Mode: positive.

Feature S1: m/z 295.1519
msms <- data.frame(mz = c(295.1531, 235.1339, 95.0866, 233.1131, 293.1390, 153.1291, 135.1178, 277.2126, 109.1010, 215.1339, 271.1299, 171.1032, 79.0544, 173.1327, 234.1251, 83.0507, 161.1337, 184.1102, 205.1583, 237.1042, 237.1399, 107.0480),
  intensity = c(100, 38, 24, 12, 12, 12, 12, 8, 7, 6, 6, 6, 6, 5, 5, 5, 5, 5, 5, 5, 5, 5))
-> By mass alone: 109.1010 C8H13+, 79.0544 C6H7+. Formula: undetermined. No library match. It comes off at 3.0 min.

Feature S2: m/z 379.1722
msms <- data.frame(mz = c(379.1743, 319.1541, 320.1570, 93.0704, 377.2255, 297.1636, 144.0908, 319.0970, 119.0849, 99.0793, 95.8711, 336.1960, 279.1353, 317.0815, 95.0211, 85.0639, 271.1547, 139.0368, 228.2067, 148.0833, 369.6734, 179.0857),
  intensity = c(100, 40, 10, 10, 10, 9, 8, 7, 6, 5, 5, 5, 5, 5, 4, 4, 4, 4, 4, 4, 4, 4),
  assignment = c("precursor", "C18H23O5+", NA, "C7H9+", NA, NA, NA, NA, "C9H11+", "C6H11O+", NA, NA, NA, NA, NA, "C5H9O+", "C14H23O5+", "C5H8NaO3+", NA, NA, NA, "C14H11+"))
-> Tentative composition C18H28NaO7+. It comes off at 3.0 min.

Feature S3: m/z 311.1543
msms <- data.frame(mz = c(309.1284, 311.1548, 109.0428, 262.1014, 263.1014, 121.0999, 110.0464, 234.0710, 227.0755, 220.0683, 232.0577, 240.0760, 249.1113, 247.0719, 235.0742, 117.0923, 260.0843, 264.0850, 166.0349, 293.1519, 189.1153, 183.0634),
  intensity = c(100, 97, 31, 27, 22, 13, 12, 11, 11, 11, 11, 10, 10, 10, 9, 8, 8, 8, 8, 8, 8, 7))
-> Tentative composition C19H20FN2O+. It comes off at 3.0 min.

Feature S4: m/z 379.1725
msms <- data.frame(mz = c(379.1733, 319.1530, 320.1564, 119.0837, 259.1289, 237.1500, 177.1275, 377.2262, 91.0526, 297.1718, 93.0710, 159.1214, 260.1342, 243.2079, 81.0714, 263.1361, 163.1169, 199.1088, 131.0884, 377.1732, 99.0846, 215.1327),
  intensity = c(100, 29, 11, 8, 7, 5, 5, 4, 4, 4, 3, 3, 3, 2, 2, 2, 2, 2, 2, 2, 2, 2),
  assignment = c("precursor", NA, NA, NA, "C14H20NaO3+", NA, "C12H17O+", NA, NA, NA, NA, NA, NA, NA, NA, NA, NA, "C12H16NaO+", NA, NA, NA, NA))
-> Tentative composition C18H28NaO7+. This scan alone may not settle the call. It comes off at 3.0 min.

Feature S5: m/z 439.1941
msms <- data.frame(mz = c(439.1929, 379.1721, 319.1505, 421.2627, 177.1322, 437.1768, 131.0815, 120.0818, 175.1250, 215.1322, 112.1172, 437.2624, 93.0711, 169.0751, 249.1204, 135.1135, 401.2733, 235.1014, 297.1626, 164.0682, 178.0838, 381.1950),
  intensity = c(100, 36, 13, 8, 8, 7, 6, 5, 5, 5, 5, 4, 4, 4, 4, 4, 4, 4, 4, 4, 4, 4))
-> Mass differences fit C2H4O2 to 379.1721. Formula: undetermined. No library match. It comes off at 3.0 min.

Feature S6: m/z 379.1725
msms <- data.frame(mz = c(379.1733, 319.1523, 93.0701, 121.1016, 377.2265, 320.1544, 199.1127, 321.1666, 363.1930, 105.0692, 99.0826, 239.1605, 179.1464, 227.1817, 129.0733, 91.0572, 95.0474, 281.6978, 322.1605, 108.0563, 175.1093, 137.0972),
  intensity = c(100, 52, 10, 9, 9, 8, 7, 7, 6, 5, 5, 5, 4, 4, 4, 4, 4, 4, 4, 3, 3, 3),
  assignment = c("precursor", "C16H24NaO5+", "C7H9+", "C9H13+", NA, NA, "C14H15O+", "C16H26NaO5+", NA, "C8H9+", NA, "C12H24NaO3+", NA, NA, NA, NA, "C4H8NaO+", NA, NA, NA, "C10H16NaO+", NA))
-> Tentative composition C18H28NaO7+. It comes off at 3.0 min.

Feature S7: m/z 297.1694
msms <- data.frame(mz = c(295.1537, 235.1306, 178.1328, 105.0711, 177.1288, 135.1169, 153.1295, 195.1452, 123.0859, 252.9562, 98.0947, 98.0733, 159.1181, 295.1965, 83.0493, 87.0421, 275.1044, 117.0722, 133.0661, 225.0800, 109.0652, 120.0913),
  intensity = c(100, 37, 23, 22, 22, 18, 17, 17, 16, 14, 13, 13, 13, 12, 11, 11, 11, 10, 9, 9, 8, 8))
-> Tentative composition C16H25O5+. This scan alone may not settle the call. It comes off at 3.0 min.

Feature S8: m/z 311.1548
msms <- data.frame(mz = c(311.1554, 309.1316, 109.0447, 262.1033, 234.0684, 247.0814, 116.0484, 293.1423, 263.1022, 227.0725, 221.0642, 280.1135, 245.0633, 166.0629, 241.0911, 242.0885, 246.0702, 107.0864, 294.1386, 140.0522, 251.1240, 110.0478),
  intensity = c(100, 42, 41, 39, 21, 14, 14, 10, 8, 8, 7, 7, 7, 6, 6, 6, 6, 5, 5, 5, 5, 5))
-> The ion is C19H20FN2O+. It comes off at 3.0 min.

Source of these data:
Organism: Homo sapiens
Acquired on: maXis
Extract: 90% ethanol
Material: feces (swab extract)
Dataset: AMG 500 09202016
Accession: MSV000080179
